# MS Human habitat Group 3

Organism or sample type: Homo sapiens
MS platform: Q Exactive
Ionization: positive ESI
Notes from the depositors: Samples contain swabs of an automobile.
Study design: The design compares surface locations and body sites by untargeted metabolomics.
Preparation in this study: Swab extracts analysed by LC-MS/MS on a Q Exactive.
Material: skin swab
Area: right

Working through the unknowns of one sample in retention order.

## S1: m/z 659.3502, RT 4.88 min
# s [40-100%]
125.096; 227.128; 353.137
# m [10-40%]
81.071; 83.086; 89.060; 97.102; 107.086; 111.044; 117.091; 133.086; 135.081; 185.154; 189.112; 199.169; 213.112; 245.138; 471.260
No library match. Formula: undetermined. Low-mass fragments fit 135.081 C9H11O+, 117.091 C6H13O2+, 111.044 C6H7O2+, 107.086 C8H11+, 97.102 C7H13+, 89.060 C4H9O2+, 83.086 C6H11+, 81.071 C6H9+.

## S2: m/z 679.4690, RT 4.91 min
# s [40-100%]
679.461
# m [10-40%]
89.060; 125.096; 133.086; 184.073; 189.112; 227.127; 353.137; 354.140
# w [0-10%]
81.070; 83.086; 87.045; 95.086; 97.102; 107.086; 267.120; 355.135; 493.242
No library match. Formula: undetermined. Low-mass fragments fit 107.086 C8H11+, 97.102 C7H13+, 95.086 C7H11+, 89.060 C4H9O2+, 87.045 C4H7O2+, 83.086 C6H11+, 81.070 C6H9+.

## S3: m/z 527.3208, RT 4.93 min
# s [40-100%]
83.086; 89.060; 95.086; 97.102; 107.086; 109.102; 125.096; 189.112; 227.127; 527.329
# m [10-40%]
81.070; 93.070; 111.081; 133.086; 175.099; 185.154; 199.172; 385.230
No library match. Formula: undetermined. Low-mass fragments fit 111.081 C7H11O+, 109.102 C8H13+, 107.086 C8H11+, 97.102 C7H13+, 95.086 C7H11+, 93.070 C7H9+, 89.060 C4H9O2+, 83.086 C6H11+, 81.070 C6H9+.

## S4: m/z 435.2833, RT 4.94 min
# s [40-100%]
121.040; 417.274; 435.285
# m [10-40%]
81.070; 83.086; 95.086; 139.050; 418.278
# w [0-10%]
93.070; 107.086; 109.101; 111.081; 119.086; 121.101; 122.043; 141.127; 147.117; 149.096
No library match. Formula: undetermined. Precursor loses H2O to 417.274. Low-mass fragments fit 147.117 C11H15+, 139.050 C6H7N2O2+, 121.101 C9H13+, 119.086 C9H11+, 111.081 C7H11O+, 109.101 C8H13+, 107.086 C8H11+, 95.086 C7H11+, 93.070 C7H9+, 83.086 C6H11+, 81.070 C6H9+.

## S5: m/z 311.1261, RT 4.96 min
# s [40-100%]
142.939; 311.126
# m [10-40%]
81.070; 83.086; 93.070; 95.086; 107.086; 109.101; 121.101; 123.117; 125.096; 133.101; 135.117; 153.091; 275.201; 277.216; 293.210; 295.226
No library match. Formula: undetermined. Low-mass fragments fit 135.117 C10H15+, 123.117 C9H15+, 121.101 C9H13+, 109.101 C8H13+, 107.086 C8H11+, 95.086 C7H11+, 93.070 C7H9+, 83.086 C6H11+, 81.070 C6H9+.

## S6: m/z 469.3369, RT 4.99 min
# s [40-100%]
81.070 [C6H9+]; 89.060; 93.070 [C7H9+]; 95.086 [C7H11+]; 105.070 [C8H9+]; 107.086 [C8H11+]; 109.101 [C8H13+]; 119.086 [C9H11+]; 125.096; 133.088; 133.103; 145.103
# m [10-40%]
97.065 [C6H9O+]; 109.065 [C7H9O+]; 121.101 [C9H13+]; 147.117 [C11H15+]; 149.096 [C10H13O+]; 320.294
Best ion formula, uncertain: C24H45N4O5+. This spectrum alone may not be enough to confirm it.

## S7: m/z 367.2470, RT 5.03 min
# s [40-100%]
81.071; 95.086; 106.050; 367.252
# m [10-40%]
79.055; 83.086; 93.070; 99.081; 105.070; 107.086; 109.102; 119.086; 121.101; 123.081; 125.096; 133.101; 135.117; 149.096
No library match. Formula: undetermined. Low-mass fragments fit 135.117 C10H15+, 121.101 C9H13+, 119.086 C9H11+, 109.102 C8H13+, 107.086 C8H11+, 106.050 C3H8NO3+, 105.070 C8H9+, 99.081 C6H11O+, 95.086 C7H11+, 93.070 C7H9+, 83.086 C6H11+, 81.071 C6H9+, 79.055 C6H7+.

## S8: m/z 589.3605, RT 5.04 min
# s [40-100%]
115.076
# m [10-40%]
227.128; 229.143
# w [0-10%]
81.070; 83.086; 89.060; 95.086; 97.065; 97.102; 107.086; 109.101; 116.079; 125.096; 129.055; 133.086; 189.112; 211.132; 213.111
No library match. Ranked ion formulas (unconfirmed): C30H53O11+ (92% of fragment height). Low-mass fragments fit 115.076 C6H11O2+, 97.102 C7H13+, 97.065 C6H9O+, 89.060 C4H9O2+, 83.086 C6H11+.

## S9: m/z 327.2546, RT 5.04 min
# s [40-100%]
81.070 [C6H9+]; 95.086 [C7H11+]; 268.263
# m [10-40%]
83.086 [C6H11+]; 93.070 [C7H9+]; 97.102 [C7H13+]; 107.086 [C8H11+]; 109.102 [C8H13+]; 119.086 [C9H11+]; 121.101 [C9H13+]; 123.117 [C9H15+]; 125.096; 133.101; 135.117 [C10H15+]; 147.117 [C11H15+]; 217.195 [C16H25+]; 226.216; 235.206 [C16H27O+]
Best ion formula, uncertain: C19H35O4+. A better scan would help confirm this.

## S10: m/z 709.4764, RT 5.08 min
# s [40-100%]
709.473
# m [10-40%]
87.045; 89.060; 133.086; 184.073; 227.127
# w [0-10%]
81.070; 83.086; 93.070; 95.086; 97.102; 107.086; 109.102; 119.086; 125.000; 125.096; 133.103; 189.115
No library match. Formula: undetermined. Low-mass fragments fit 119.086 C9H11+, 109.102 C8H13+, 107.086 C8H11+, 97.102 C7H13+, 95.086 C7H11+, 93.070 C7H9+, 89.060 C4H9O2+, 87.045 C4H7O2+, 83.086 C6H11+, 81.070 C6H9+.

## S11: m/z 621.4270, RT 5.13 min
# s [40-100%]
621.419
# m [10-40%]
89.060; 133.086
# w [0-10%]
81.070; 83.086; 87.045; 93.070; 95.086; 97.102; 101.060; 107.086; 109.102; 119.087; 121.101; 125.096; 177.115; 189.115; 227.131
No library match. Formula: undetermined. Low-mass fragments fit 121.101 C9H13+, 109.102 C8H13+, 107.086 C8H11+, 101.060 C5H9O2+, 97.102 C7H13+, 95.086 C7H11+, 93.070 C7H9+, 89.060 C4H9O2+, 87.045 C4H7O2+, 83.086 C6H11+, 81.070 C6H9+.

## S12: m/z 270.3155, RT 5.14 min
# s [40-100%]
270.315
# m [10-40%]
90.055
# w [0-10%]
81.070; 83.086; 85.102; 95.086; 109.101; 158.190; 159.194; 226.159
Composition C18H40N+; not identified further.

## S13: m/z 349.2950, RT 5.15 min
# s [40-100%]
89.060
# m [10-40%]
81.071 [C6H9+]; 85.102 [C6H13+]; 93.070 [C7H9+]; 95.050 [C6H7O+]; 95.086 [C7H11+]; 107.086 [C8H11+]; 121.101 [C9H13+]; 133.086; 133.103; 151.114; 195.123 [C8H19O5+]; 277.216
# w [0-10%]
99.081 [C6H11O+]; 109.102 [C8H13+]; 135.117 [C10H15+]; 147.117 [C11H15+]; 179.143 [C12H19O+]
Tentatively 2-[2-[2-(2-undecoxyethoxy)ethoxy]ethoxy]ethanol, CCCCCCCCCCCOCCOCCOCCOCCO or a related isomer (C19H40O5, [M+H]+). Class: Organooxygen compounds.
Chance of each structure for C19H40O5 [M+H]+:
  51% 2-[2-[2-(2-undecoxyethoxy)ethoxy]ethoxy]ethanol, CCCCCCCCCCCOCCOCCOCCOCCO
  5% 2-[2-[2-[2-(3-methyldecoxy)ethoxy]ethoxy]ethoxy]ethanol, CCCCCCCC(C)CCOCCOCCOCCOCCO
  44% something else

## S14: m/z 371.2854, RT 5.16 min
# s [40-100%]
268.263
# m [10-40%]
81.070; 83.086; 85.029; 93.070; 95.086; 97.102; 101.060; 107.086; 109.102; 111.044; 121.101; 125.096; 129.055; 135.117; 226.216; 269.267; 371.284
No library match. Formula: undetermined. Low-mass fragments fit 135.117 C10H15+, 129.055 C6H9O3+, 121.101 C9H13+, 111.044 C6H7O2+, 109.102 C8H13+, 107.086 C8H11+, 101.060 C5H9O2+, 97.102 C7H13+, 95.086 C7H11+, 93.070 C7H9+, 85.029 C4H5O2+, 83.086 C6H11+, 81.070 C6H9+.

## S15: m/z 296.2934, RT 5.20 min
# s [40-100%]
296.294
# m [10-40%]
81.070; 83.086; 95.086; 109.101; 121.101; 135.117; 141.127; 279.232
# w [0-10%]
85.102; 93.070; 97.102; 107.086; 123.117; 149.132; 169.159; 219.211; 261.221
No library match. Formula: undetermined. Low-mass fragments fit 123.117 C9H15+, 109.101 C8H13+, 97.102 C7H13+, 95.086 C7H11+, 93.070 C7H9+, 85.102 C6H13+, 83.086 C6H11+, 81.070 C6H9+.

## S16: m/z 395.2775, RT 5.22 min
# s [40-100%]
395.277 [precursor]
# m [10-40%]
89.060; 116.071; 133.086
# w [0-10%]
81.070 [C6H9+]; 85.102 [C6H13+]; 93.070 [C7H9+]; 95.086 [C7H11+]; 97.065 [C6H9O+]; 107.086 [C8H11+]; 109.101 [C8H13+]; 121.101 [C9H13+]; 133.103; 134.081; 177.115; 239.149; 355.152; 379.305
Best ion formula, uncertain: C21H40NaO5+.

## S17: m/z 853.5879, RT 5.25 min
# s [40-100%]
853.586 [precursor]
# m [10-40%]
89.060 [C4H9O2+]
# w [0-10%]
81.070 [C6H9+]; 85.103; 87.045 [C4H7O2+]; 93.070 [C7H9+]; 95.086 [C7H11+]; 107.086 [C8H11+]; 117.093; 121.065 [C8H9O+]; 131.071 [C6H11O3+]; 133.086; 147.083; 177.112 [C8H17O4+]; 184.074; 227.131; 247.205 [C17H27O+]; 291.232 [C19H31O2+]
Tentatively CC(O)COC(C)COC(C)COC(C)COC(C)COC(C)COC(C)COC(C)COC(C)COC(C)COC(C)COC(C)COC(C)COC(C)CO (C42H86O15, [M+Na]+). Another ion of the same compound would help confirm this.

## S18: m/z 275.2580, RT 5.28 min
# s [40-100%]
89.060; 107.071 [C4H11O3+]
# m [10-40%]
81.070 [C6H9+]; 85.102 [C6H13+]; 93.071; 95.086 [C7H11+]; 105.071; 107.086 [C8H11+]; 109.102 [C8H13+]; 119.087; 121.101 [C9H13+]; 133.101; 135.119; 147.117; 149.135; 235.169
# w [0-10%]
161.133; 259.206
Best ion formula, uncertain: C16H35O3+.
Chance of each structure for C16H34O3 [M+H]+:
  31% 2-(2-dodecoxyethoxy)ethanol, CCCCCCCCCCCCOCCOCCO
  69% something else

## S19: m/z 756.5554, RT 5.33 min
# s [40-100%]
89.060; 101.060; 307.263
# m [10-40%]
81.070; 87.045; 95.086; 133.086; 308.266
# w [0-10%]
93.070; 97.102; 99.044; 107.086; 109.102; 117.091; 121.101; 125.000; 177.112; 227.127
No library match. Formula: undetermined. Low-mass fragments fit 121.101 C9H13+, 117.091 C6H13O2+, 109.102 C8H13+, 107.086 C8H11+, 101.060 C5H9O2+, 95.086 C7H11+, 89.060 C4H9O2+, 87.045 C4H7O2+, 81.070 C6H9+.

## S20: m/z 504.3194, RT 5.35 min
# s [40-100%]
89.060 [C4H9O2+]; 133.086; 407.336 [C22H47O6+]
# m [10-40%]
85.102 [C6H13+]; 177.112 [C8H17O4+]; 239.149 [C10H23O6+]; 408.340
# w [0-10%]
90.063; 97.102 [C7H13+]; 117.091; 134.089; 151.096 [C6H15O4+]; 195.122; 257.247 [C16H33O2+]; 301.273
[M+NH4]+ of C22H46O9S; probably C12-alkyl-5-ethoxy-sulfate, CCCCCCCCCCCCOCCOCCOCCOCCOCCOS(=O)(=O)O or a near isomer. Class: Organic sulfuric acids and derivatives.
Chance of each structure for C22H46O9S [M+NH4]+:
  74% C12-alkyl-5-ethoxy-sulfate, CCCCCCCCCCCCOCCOCCOCCOCCOCCOS(=O)(=O)O
  26% something else

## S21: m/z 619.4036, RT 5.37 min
# s [40-100%]
619.402 [precursor]
# m [10-40%]
89.060 [C4H9O2+]; 133.086
# w [0-10%]
81.070 [C6H9+]; 83.086 [C6H11+]; 85.102 [C6H13+]; 87.045 [C4H7O2+]; 95.086 [C7H11+]; 97.102 [C7H13+]; 107.086 [C8H11+]; 109.101 [C8H13+]; 117.091 [C6H13O2+]; 121.101 [C9H13+]; 125.000; 125.096; 177.112 [C8H17O4+]; 283.263 [C18H35O2+]; 419.225 [C18H36NaO9+]
Tentatively CCCCCCCCCCCC(=O)OCCOCCOCCOCCOCCOCCOCCOCCOCCO or a related isomer (C30H60O11, [M+Na]+). Class: Fatty Acyls. Another ion of the same compound would help confirm this.

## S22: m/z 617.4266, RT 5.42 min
# s [40-100%]
89.060 [C4H9O2+]; 133.086
# m [10-40%]
85.102 [C6H13+]; 87.045 [C4H7O2+]; 121.065 [C8H9O+]; 177.112 [C8H17O4+]; 247.205 [C17H27O+]; 291.231 [C19H31O2+]
# w [0-10%]
90.063; 117.091; 131.070 [C6H11O3+]; 134.089; 147.080 [C10H11O+]; 149.096; 165.091 [C10H13O2+]; 209.117; 248.209; 292.235
[M+H]+ of C33H60O10; probably Nonoxynol-9, CCCCCCCCCc1ccc(OCCOCCOCCOCCOCCOCCOCCOCCOCCO)cc1 or a near isomer.
Chance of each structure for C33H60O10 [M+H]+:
  38% Nonoxynol-9, CCCCCCCCCc1ccc(OCCOCCOCCOCCOCCOCCOCCOCCOCCO)cc1
  13% CCC(C)CC(C)(CC)c1ccc(OCCOCCOCCOCCOCCOCCOCCOCCOCCO)cc1
  9% CCC(C)CCC(CC)c1ccc(OCCOCCOCCOCCOCCOCCOCCOCCOCCO)cc1
  6% CCCCCCC(C)(C)c1ccc(OCCOCCOCCOCCOCCOCCOCCOCCOCCO)cc1
  34% something else

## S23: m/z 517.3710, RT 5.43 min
# s [40-100%]
517.371 [precursor]
# m [10-40%]
89.060 [C4H9O2+]
# w [0-10%]
81.070 [C6H9+]; 83.086 [C6H11+]; 85.102 [C6H13+]; 87.045 [C4H7O2+]; 95.086 [C7H11+]; 97.102 [C7H13+]; 103.039 [C4H7O3+]; 107.086 [C8H11+]; 125.096; 131.070 [C6H11O3+]; 133.086; 177.112 [C8H17O4+]; 189.112 [C9H17O4+]; 227.128 [C12H19O4+]; 245.138 [C12H21O5+]; 323.258
Ion C26H54NaO8+, likely [M+Na]+ of C26H54O8; structure open. Another ion of the same compound would help confirm this.

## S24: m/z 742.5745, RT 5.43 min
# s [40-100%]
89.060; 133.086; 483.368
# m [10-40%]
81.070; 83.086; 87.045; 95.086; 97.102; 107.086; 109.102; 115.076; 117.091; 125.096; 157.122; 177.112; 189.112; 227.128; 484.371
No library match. Formula: undetermined. Low-mass fragments fit 117.091 C6H13O2+, 115.076 C6H11O2+, 109.102 C8H13+, 107.086 C8H11+, 97.102 C7H13+, 95.086 C7H11+, 89.060 C4H9O2+, 87.045 C4H7O2+, 83.086 C6H11+, 81.070 C6H9+.

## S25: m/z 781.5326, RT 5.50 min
# s [40-100%]
781.529 [precursor]
# m [10-40%]
87.045 [C4H7O2+]; 89.060 [C4H9O2+]; 133.086
# w [0-10%]
81.070 [C6H9+]; 85.102 [C6H13+]; 93.070 [C7H9+]; 95.086 [C7H11+]; 97.102 [C7H13+]; 101.060 [C5H9O2+]; 107.086 [C8H11+]; 109.101 [C8H13+]; 117.091 [C6H13O2+]; 125.096; 177.114; 184.074 [C9H12O4+•]; 227.131; 283.263 [C18H35O2+]
Best ion formula, uncertain: C38H78NaO14+. Another ion of the same compound would help confirm this.
